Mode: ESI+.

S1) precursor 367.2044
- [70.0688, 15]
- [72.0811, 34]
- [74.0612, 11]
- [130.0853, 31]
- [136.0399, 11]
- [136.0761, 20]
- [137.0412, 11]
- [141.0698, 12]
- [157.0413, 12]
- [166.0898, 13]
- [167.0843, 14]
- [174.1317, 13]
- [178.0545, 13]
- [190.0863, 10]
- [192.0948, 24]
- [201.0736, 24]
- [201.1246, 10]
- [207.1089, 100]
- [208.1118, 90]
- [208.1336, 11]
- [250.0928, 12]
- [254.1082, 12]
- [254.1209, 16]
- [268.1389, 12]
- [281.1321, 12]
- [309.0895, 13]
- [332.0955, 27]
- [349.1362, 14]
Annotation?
Low-mass fragments fit 141.0698 C11H9+, 74.0612 C3H8NO+, 72.0811 C4H10N+. Formula candidates: C19H31N2O3S+ 0.10. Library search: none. Retention 9.0 min.

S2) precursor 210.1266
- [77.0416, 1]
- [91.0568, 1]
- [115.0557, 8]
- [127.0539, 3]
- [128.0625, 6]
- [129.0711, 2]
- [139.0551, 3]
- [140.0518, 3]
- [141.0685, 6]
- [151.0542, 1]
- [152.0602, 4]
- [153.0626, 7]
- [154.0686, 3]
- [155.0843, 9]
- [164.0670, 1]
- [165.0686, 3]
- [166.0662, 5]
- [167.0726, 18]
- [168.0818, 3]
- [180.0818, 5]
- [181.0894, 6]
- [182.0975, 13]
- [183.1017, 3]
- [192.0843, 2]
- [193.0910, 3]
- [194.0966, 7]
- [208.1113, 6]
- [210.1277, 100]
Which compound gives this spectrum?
Likely formula C15H15N ([M+H]+, ion C15H16N+). Retention 9.1 min.
Peaks: 127.0539: C10H7+ (C5H9N lost); 128.0625: C10H8+•; 129.0711: C10H9+ (C5H7N lost); 139.0551: C11H7+ (C4H9N lost); 151.0542: C12H7+ (C3H9N lost); 166.0662: C12H8N+ (C3H8 lost); 167.0726: C12H9N+•; 168.0818: C12H10N+ (C3H6 lost); 180.0818: C13H10N+ (C2H6 lost); 181.0894: C13H11N+•; 182.0975: C13H12N+ (C2H4 lost); 194.0966: C14H12N+ (CH4 lost); 210.1277: precursor

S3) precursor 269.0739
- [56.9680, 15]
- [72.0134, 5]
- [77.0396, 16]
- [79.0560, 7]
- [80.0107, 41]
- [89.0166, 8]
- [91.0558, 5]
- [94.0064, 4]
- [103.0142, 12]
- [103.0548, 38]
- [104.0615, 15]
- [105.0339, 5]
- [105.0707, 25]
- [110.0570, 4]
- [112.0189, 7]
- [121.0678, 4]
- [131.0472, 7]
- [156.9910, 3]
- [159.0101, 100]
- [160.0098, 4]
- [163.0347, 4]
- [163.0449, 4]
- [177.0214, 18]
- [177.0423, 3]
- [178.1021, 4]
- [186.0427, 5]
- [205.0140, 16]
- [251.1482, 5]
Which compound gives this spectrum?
Low-mass fragments fit 105.0707 C8H9+, 103.0548 C8H7+, 77.0396 C6H5+. No confident formula. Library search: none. Retention 9.0 min.

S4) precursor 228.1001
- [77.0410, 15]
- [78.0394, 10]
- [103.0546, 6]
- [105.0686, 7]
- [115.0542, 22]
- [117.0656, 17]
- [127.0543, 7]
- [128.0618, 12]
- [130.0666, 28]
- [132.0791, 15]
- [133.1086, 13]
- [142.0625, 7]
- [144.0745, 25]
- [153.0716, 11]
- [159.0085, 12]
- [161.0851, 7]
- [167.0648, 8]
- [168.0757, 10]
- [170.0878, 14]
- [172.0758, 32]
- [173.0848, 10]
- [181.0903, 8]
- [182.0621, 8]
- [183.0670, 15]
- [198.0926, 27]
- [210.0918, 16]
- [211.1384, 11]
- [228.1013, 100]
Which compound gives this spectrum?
Low-mass fragments fit 127.0543 C10H7+, 115.0542 C9H7+, 103.0546 C8H7+. No confident formula. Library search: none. Retention 9.0 min.

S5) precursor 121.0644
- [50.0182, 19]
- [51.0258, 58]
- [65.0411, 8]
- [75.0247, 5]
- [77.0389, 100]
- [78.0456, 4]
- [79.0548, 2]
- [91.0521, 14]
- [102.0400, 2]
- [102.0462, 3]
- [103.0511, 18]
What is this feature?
Ion formula C8H9O+; adduct and structure open. May be an in-source fragment. Retention 9.0 min.

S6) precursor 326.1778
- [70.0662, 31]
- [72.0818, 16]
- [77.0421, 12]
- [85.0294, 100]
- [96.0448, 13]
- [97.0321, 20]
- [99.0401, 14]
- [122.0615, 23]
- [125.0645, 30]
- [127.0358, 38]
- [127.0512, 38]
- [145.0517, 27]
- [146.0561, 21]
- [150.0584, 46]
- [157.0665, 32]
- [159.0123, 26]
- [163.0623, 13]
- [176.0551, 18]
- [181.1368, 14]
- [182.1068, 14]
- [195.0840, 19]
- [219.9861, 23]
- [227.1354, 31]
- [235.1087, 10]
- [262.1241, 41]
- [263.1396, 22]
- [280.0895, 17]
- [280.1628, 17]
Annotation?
Low-mass fragments fit 85.0294 C4H5O2+, 72.0818 C4H10N+, 70.0662 C4H8N+. Commonly read as 70.0662 (proline immonium), though other structures fit. No confident formula. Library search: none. Retention 9.1 min.

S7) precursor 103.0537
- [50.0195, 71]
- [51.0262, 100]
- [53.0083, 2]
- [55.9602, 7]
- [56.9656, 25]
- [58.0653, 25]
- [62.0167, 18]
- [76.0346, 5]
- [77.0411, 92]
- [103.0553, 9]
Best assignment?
Ion formula C8H7+; adduct and structure open. Another ion of the same compound would help confirm this. Much of the strong signal is not assigned to this ion. Retention 9.1 min.

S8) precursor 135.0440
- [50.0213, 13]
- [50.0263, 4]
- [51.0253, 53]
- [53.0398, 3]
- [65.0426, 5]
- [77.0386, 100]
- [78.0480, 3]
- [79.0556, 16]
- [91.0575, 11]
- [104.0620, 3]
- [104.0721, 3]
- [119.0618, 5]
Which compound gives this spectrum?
Ion formula probably C8H7O2+. May be an in-source fragment. Retention 9.1 min.
Peaks: 77.0386: C6H5+ (C2H2O2 lost)

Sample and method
Source given for the study: vinegar
MS platform: Agilent 5977B,  TripleTOF5600
Sample: material: commercial vinegar
Study: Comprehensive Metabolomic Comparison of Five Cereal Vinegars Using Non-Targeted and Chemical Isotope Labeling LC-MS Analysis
